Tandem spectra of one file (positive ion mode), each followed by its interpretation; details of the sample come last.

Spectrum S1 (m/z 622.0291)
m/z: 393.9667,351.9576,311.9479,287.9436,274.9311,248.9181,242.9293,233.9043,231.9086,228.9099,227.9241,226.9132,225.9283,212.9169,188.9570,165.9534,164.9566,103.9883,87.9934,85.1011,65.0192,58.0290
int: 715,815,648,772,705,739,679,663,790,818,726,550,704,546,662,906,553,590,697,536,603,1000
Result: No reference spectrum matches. No confident formula. Fragments with one fitting formula: 85.1011 C6H13+, 58.0290 C2H4NO+. Eluted at 6.0 min.

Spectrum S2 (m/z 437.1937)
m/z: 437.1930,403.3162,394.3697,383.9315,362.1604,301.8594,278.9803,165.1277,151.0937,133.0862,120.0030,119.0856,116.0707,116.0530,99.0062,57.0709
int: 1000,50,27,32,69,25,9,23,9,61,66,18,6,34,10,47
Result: Tentative composition C24H30NaO6+. This scan alone may not settle the call. Eluted at 6.0 min.

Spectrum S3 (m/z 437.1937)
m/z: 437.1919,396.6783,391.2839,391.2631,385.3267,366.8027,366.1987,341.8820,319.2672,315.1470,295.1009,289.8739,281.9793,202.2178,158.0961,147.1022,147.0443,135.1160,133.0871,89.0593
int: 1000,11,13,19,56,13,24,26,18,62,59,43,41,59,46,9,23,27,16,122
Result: Tentative composition C24H30NaO6+. This scan alone may not settle the call. Eluted at 6.0 min.

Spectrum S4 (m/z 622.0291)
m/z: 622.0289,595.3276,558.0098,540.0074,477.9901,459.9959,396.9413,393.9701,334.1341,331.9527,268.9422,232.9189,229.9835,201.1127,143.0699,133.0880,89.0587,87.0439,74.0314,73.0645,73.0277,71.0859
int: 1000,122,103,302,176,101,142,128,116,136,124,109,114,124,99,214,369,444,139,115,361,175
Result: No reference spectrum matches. No confident formula. Fragments with one fitting formula: 87.0439 C4H7O2+, 73.0277 C3H5O2+, 71.0859 C5H11+. Eluted at 6.0 min.

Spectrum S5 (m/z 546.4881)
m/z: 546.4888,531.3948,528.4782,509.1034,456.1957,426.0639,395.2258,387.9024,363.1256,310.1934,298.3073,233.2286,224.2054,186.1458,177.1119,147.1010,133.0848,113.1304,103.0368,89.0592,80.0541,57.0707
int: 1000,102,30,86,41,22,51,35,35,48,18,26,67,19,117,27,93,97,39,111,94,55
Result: Tentative composition C35H64NO3+. This scan alone may not settle the call. Eluted at 6.0 min.

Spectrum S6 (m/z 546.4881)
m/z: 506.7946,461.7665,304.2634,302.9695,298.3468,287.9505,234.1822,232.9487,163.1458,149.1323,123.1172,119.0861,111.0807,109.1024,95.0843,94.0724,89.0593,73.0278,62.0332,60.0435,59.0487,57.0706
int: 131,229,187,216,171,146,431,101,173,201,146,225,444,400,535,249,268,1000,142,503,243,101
label: -,-,C20H34NO+,-,C20H44N+,-,-,-,-,C11H17+,C9H15+,C9H11+,C7H11O+,-,-,-,-,C3H5O2+,-,C2H6NO+,C3H7O+,C4H9+
Result: Tentative composition C35H64NO3+. Confidence 0.81. Eluted at 6.0 min.

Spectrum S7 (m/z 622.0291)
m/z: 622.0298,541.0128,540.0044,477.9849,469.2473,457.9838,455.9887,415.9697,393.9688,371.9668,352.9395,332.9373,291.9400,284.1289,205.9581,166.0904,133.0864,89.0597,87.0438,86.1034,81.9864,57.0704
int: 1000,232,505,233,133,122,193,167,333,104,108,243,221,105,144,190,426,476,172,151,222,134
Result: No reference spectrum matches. No confident formula. Fragments with one fitting formula: 133.0864 C6H13O3+, 89.0597 C4H9O2+, 87.0438 C4H7O2+, 57.0704 C4H9+. Possible markers: 133.0864 (polyethylene glycol unit), 89.0597 (polyethylene glycol unit). Eluted at 6.0 min.

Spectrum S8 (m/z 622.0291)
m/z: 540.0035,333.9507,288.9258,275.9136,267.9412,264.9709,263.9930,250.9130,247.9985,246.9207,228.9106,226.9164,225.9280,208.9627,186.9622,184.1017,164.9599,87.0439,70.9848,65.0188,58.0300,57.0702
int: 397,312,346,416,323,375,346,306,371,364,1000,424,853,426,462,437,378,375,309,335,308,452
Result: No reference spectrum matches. No confident formula. Fragments with one fitting formula: 87.0439 C4H7O2+, 57.0702 C4H9+. Eluted at 6.0 min.

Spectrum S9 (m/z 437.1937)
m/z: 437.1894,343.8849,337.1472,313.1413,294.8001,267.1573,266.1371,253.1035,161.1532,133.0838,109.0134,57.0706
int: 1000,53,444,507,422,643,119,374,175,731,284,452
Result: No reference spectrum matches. No confident formula. Fragments with one fitting formula: 161.1532 C9H21O2+, 57.0706 C4H9+. Eluted at 6.0 min.

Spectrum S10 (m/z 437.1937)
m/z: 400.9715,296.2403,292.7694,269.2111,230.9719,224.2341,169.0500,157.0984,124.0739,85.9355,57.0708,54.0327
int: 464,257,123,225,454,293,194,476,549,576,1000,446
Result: Tentative composition C24H30NaO6+. This scan alone may not settle the call. Much of the strong signal is not assigned to this ion. Eluted at 6.0 min.

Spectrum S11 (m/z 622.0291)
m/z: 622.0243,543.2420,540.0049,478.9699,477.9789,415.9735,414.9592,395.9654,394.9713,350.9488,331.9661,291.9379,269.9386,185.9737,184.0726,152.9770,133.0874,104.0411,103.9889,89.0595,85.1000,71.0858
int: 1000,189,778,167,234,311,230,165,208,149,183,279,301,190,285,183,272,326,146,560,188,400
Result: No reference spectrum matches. No confident formula. Fragments with one fitting formula: 89.0595 C4H9O2+, 71.0858 C5H11+. Possible markers: 89.0595 (polyethylene glycol unit). Eluted at 6.1 min.

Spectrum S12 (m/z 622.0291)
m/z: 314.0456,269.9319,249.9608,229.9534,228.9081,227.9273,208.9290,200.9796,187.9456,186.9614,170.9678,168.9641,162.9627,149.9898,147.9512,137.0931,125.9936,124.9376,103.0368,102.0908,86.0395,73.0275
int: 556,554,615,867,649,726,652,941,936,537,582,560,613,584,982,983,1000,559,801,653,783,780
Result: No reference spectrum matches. No confident formula. Fragments with one fitting formula: 73.0275 C3H5O2+. Eluted at 6.1 min.

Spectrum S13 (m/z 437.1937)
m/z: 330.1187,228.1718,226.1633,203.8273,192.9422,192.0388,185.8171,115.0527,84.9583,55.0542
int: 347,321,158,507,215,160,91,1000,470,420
label: -,-,-,-,-,C8H9NaO4+•,-,-,-,C4H7+
Result: Tentative composition C24H30NaO6+. This scan alone may not settle the call. Confidence 0.71. Eluted at 6.1 min.

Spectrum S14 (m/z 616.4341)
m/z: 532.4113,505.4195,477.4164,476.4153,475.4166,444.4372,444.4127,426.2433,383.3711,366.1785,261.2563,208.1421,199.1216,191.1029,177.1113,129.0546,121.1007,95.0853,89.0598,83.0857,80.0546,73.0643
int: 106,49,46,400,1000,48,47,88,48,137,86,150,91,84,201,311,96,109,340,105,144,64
label: C29H59NO5P+ (loss of C4H4O2),-,-,-,C31H55O3+,-,-,-,-,-,C19H33+,-,-,-,-,C6H9O3+,C9H13+,C7H11+,-,C6H11+,-,C4H9O+
Result: Likely formula C33H62NO7P ([M+H]+, ion C33H63NO7P+). Likely class: Glycerophospholipids. Confidence 0.82. Eluted at 6.1 min.

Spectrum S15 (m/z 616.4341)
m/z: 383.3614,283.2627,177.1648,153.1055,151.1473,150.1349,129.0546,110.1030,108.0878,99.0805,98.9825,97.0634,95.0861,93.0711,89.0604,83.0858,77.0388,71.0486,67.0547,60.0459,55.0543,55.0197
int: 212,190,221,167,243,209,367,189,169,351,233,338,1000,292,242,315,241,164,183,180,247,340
label: -,C18H35O2+,-,-,C11H19+,-,C6H9O3+,-,-,C6H11O+,-,-,C7H11+,-,-,C6H11+,C6H5+,C4H7O+,C5H7+,-,C4H7+,-
Result: Likely formula C33H62NO7P ([M+H]+, ion C33H63NO7P+). Likely class: Glycerophospholipids. This scan alone may not settle the call. Confidence 0.76. Eluted at 6.1 min.

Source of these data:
Mass spectrometer: 6545 Q-TOF LC/MS
This injection: run type: blank; method: Agilent 6545 Q-TOF LC/MS
Dataset: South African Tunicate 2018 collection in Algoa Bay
